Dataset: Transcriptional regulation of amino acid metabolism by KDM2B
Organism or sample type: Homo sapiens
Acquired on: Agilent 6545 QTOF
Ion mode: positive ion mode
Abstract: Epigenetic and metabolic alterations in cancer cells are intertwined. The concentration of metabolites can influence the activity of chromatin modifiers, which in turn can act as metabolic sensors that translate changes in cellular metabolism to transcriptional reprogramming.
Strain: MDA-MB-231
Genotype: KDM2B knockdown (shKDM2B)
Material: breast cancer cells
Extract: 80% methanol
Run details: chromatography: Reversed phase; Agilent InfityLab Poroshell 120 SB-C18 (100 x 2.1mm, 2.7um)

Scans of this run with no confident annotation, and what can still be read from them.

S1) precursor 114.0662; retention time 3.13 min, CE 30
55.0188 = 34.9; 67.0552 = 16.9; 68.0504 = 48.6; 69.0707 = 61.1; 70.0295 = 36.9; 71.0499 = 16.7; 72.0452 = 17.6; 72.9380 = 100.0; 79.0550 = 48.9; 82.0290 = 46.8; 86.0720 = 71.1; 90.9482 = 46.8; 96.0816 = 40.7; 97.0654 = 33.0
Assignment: Best ion formula, uncertain: C4H8N3O+.

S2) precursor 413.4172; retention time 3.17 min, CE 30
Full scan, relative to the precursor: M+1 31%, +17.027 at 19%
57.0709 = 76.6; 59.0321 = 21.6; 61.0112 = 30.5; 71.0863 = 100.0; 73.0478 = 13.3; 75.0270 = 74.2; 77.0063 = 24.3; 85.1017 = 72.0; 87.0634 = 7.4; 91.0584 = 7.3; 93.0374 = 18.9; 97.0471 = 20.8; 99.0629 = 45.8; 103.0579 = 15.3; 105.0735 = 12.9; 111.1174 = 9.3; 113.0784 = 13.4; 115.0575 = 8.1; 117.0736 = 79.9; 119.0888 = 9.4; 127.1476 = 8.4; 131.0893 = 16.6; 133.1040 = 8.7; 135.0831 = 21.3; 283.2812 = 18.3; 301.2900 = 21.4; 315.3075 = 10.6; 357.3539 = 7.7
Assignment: Small ions: 111.1174 C8H15+, 85.1017 C6H13+, 71.0863 C5H11+.

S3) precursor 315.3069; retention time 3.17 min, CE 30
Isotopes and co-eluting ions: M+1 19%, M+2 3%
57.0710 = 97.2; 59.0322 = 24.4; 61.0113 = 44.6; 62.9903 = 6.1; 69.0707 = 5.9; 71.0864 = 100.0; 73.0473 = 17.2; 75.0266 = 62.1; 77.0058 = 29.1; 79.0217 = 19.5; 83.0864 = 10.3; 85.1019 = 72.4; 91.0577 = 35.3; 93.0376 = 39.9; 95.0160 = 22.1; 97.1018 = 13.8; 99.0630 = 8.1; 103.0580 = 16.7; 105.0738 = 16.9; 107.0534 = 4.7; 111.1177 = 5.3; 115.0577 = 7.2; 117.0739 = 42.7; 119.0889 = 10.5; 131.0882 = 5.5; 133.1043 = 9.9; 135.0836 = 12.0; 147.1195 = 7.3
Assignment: Small ions: 111.1177 C8H15+, 97.1018 C7H13+, 85.1019 C6H13+, 83.0864 C6H11+, 69.0707 C5H9+.

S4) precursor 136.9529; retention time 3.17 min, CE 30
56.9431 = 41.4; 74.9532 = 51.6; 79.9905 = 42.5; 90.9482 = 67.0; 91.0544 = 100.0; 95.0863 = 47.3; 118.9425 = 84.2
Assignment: Probably not a sample metabolite as such: iron adduct ion, FeCH5O4+. Confidence 0.95.

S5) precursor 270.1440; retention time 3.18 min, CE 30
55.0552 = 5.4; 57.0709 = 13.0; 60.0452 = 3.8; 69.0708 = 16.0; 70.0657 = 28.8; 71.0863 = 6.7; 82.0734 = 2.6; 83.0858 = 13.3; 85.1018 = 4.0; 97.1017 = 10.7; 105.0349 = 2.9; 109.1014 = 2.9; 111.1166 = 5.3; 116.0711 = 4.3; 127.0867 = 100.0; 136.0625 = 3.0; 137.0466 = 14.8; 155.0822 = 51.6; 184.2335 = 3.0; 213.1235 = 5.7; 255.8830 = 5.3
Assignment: Tentatively Gly-Pro-Pro, NCC(=O)N1CCCC1C(=O)N1CCCC1C(=O)O or a related isomer (C12H19N3O4, [M+H]+). Likely class: Carboxylic acids and derivatives. Confidence 0.53.
Structure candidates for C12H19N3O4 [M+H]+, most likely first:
Gly-Pro-Pro, NCC(=O)N1CCCC1C(=O)N1CCCC1C(=O)O: 53%
none of these: 47%
Peak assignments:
55.0552 = C4H7+
57.0709 = C4H9+
69.0708 = C5H9+
70.0657 = C4H8N+
71.0863 = C5H11+ (C7H9N3O4 lost)
83.0858 = C6H11+ (C6H9N3O4 lost)
97.1017 = C7H13+ (C5H7N3O4 lost)
111.1166 = C8H15+ (C4H5N3O4 lost)
116.0711 = C5H10NO2+ (C7H10N2O2 lost)
127.0867 = C6H11N2O+ (C6H9NO3 lost)
137.0466 = C7H7NO2+•
155.0822 = C7H11N2O2+ (C5H9NO2 lost)
213.1235 = C10H17N2O3+ (C2H3NO lost)

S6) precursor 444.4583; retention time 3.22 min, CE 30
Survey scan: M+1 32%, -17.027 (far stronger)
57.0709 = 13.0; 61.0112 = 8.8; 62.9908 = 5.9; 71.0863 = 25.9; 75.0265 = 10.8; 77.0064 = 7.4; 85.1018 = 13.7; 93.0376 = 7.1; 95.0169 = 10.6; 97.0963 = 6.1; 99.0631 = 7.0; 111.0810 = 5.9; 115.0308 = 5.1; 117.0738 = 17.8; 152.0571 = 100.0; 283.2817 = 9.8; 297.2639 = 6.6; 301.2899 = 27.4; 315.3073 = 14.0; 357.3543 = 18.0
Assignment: Small ions: 111.0810 C7H11O+, 85.1018 C6H13+, 71.0863 C5H11+.

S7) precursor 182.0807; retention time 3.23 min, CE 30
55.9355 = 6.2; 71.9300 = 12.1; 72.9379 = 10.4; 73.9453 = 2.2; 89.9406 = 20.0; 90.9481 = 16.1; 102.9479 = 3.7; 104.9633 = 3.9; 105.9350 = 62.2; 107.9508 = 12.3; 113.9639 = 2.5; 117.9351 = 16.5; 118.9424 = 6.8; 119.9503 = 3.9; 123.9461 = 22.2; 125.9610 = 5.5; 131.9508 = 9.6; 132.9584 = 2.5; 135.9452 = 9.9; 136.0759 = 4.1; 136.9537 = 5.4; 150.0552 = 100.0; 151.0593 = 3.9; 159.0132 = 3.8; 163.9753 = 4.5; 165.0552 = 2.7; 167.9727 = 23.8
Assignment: Ion C9H12NO3+, likely [M+H]+ of C9H11NO3; structure open. Some main peaks are unassigned, so the spectrum may be mixed.

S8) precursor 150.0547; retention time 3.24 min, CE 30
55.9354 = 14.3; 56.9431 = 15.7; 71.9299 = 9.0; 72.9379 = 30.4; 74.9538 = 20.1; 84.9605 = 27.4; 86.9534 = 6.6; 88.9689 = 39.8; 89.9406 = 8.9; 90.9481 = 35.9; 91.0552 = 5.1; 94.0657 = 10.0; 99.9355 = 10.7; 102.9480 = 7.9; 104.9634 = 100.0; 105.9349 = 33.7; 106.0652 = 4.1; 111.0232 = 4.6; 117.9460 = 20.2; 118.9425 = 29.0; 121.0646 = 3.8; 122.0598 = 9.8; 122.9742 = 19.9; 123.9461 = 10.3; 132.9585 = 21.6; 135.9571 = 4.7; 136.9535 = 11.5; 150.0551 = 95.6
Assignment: Composition C8H8NO2+; not identified further. May be an in-source fragment. Some main peaks are unassigned, so the spectrum may be mixed.

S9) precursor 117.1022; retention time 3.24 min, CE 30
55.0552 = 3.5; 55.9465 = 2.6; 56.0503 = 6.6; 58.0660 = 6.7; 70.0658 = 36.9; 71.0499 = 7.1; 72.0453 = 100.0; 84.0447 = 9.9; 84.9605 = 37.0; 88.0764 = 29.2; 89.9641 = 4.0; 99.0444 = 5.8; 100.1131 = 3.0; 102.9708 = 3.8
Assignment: Ion C5H13N2O+, likely [M+H]+ of C5H12N2O; structure open. Confidence 0.89. The spectrum may be mixed.
Structure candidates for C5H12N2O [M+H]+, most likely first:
Tetramethylurea, CN(C)C(=O)N(C)C: 33%
3-amino-N,N-dimethylpropanamide, CN(C)C(=O)CCN: 3%
none of these: 64%
Peak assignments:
56.0503 = C3H6N+ (C2H7NO lost)
58.0660 = C3H8N+ (C2H5NO lost)
70.0658 = C4H8N+ (CH5NO lost)
71.0499 = C4H7O+ (CH6N2 lost)
72.0453 = C3H6NO+ (C2H7N lost)
88.0764 = C4H10NO+ (CH3N lost)

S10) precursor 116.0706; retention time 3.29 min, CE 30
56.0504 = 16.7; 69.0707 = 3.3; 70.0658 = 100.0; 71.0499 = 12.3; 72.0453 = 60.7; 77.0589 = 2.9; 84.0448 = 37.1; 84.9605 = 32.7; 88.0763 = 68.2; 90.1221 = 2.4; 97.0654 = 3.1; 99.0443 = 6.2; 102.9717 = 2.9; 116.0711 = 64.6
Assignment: Ion C5H10NO2+, likely [M+H]+ of C5H9NO2; structure open. Confidence 0.77.
Peak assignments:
56.0504 = C3H6N+ (C2H4O2 lost)
70.0658 = C4H8N+ (CH2O2 lost)
71.0499 = C4H7O+ (CH3NO lost)
72.0453 = C3H6NO+ (C2H4O lost)
84.0448 = C4H6NO+ (CH4O lost)
88.0763 = C4H10NO+ (CO lost)
99.0443 = C5H7O2+ (NH3 lost)
116.0711 = precursor

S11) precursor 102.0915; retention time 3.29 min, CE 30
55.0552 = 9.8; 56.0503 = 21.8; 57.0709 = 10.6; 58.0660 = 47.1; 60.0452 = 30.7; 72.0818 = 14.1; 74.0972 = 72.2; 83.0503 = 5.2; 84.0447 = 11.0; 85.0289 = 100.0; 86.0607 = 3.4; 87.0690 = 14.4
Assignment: Composition C5H12NO+; not identified further. Confidence 0.93.
Peak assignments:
55.0552 = C4H7+ (CH5NO lost)
56.0503 = C3H6N+ (C2H6O lost)
57.0709 = C4H9+ (CH3NO lost)
58.0660 = C3H8N+ (C2H4O lost)
60.0452 = C2H6NO+ (C3H6 lost)
72.0818 = C4H10N+ (CH2O lost)
74.0972 = C4H12N+ (CO lost)

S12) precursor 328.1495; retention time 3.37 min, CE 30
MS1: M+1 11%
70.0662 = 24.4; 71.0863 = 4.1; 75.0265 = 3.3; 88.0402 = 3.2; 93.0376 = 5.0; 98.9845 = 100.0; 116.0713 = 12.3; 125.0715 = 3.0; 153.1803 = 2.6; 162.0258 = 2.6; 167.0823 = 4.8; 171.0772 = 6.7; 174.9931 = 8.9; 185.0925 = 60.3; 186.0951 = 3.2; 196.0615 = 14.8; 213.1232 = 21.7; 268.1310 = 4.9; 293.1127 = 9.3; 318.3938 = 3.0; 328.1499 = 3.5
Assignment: Composition C14H22N3O6+; not identified further. Likely class: Polypeptides. Confidence 1.00.
Peak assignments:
70.0662 = C4H8N+
71.0863 = C5H11+
116.0713 = C5H10NO2+
167.0823 = C8H11N2O2+ (C6H11NO4 lost)
171.0772 = C7H11N2O3+ (C7H11NO3 lost)
185.0925 = C8H13N2O3+ (C6H9NO3 lost)
196.0615 = C9H10NO4+ (C5H12N2O2 lost)
213.1232 = C10H17N2O3+ (C4H5NO3 lost)
328.1499 = precursor

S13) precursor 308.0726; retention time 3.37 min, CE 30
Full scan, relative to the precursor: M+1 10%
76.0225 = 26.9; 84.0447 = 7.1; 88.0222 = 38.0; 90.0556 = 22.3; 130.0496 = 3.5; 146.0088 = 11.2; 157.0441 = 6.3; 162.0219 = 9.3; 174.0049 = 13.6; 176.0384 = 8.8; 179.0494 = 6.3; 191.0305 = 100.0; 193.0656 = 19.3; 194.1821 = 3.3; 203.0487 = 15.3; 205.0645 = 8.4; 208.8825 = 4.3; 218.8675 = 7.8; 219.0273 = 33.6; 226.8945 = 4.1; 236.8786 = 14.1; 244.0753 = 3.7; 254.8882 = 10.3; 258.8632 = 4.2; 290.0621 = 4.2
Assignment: Ion C10H18N3O4S2+, likely [M+H]+ of C10H17N3O4S2; structure open. Likely class: Carboxylic acids and derivatives. Confidence 0.74.
Structure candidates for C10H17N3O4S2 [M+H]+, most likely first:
CC(NC(=O)C(CS)NC(=O)C1CSCN1)C(=O)O (in silico): 19%
none of these: 81%
Peak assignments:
76.0225 = C2H6NS+
84.0447 = C4H6NO+
88.0222 = C3H6NS+
90.0556 = C3H8NO2+
146.0088 = C5H8NS2+ (C5H10N2O4 lost)
157.0441 = C6H9N2OS+ (C4H9NO3S lost)
162.0219 = C5H8NO3S+ (C5H10N2OS lost)
174.0049 = C6H8NOS2+ (C4H10N2O3 lost)
176.0384 = C6H10NO3S+ (C4H8N2OS lost)
179.0494 = C5H11N2O3S+ (C5H7NOS lost)
191.0305 = C6H11N2OS2+ (C4H7NO3 lost)
193.0656 = C6H13N2O3S+ (C4H5NOS lost)
203.0487 = C7H11N2O3S+ (C3H7NOS lost)
205.0645 = C7H13N2O3S+ (C3H5NOS lost)
219.0273 = C7H11N2O2S2+ (C3H7NO2 lost)

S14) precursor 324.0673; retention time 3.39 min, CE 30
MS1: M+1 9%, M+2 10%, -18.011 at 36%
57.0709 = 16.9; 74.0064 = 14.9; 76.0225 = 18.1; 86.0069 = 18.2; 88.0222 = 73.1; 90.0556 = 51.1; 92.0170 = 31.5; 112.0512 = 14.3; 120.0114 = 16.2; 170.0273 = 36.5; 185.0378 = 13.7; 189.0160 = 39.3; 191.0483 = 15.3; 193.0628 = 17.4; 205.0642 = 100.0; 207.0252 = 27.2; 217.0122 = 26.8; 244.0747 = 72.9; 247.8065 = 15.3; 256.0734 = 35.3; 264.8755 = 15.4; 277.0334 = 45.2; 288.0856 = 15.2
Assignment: Small ions: 112.0512 C4H6N3O+, 90.0556 C3H8NO2+.

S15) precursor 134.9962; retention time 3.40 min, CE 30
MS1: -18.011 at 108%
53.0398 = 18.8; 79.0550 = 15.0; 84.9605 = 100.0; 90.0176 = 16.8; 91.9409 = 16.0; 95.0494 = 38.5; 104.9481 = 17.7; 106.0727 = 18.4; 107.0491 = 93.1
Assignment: Unknown.

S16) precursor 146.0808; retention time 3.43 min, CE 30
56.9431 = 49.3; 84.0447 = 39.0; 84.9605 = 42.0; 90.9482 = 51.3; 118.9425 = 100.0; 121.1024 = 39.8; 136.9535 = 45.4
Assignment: Best ion formula, uncertain: C6H12NO3+. This scan alone may not settle the call. Some main peaks are unassigned, so the spectrum may be mixed.

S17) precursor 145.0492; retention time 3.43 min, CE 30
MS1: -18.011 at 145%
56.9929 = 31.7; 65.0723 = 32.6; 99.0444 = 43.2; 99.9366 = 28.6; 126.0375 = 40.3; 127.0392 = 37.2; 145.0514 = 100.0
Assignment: Composition C6H9O4+; not identified further.

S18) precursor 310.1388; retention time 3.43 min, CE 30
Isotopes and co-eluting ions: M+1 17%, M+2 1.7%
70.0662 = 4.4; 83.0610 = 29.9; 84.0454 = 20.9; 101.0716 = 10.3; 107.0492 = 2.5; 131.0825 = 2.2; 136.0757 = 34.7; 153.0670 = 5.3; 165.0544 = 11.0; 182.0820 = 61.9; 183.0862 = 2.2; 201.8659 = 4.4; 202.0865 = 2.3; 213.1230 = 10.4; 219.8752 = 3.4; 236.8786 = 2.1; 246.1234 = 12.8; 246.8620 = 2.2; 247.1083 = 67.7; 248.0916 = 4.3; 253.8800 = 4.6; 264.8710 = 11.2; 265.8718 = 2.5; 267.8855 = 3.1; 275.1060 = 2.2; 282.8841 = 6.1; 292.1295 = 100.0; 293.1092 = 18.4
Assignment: Likely Gln-Tyr, NC(=O)CCC(N)C(=O)NC(Cc1ccc(O)cc1)C(=O)O or a close isomer (C14H19N3O5, [M+H]+). Likely class: Carboxylic acids and derivatives. Confidence 0.71.
Structure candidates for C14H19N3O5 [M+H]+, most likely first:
Gln-Tyr, NC(=O)CCC(N)C(=O)NC(Cc1ccc(O)cc1)C(=O)O: 71%
none of these: 29%
Peak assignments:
70.0662 = C4H8N+
83.0610 = C4H7N2+
84.0454 = C4H6NO+
101.0716 = C4H9N2O+
136.0757 = C8H10NO+ (C6H10N2O4 lost)
153.0670 = C7H9N2O2+ (C7H11NO3 lost)
165.0544 = C9H9O3+ (C5H11N3O2 lost)
182.0820 = C9H12NO3+ (C5H8N2O2 lost)
247.1083 = C13H15N2O3+ (CH5NO2 lost)
292.1295 = C14H18N3O4+ (H2O lost)

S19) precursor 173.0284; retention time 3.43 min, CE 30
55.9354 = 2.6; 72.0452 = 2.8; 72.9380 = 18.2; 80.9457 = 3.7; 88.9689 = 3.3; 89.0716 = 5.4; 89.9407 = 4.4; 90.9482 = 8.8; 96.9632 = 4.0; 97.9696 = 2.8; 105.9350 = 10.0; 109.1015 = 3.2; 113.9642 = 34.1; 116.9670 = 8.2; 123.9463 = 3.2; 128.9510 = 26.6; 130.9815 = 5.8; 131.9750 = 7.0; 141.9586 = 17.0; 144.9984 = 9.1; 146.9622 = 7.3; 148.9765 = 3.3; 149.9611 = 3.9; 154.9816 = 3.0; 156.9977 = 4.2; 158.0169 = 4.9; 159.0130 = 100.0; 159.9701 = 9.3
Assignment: Reads as inorganic or metal-containing ion. Confidence 0.80.
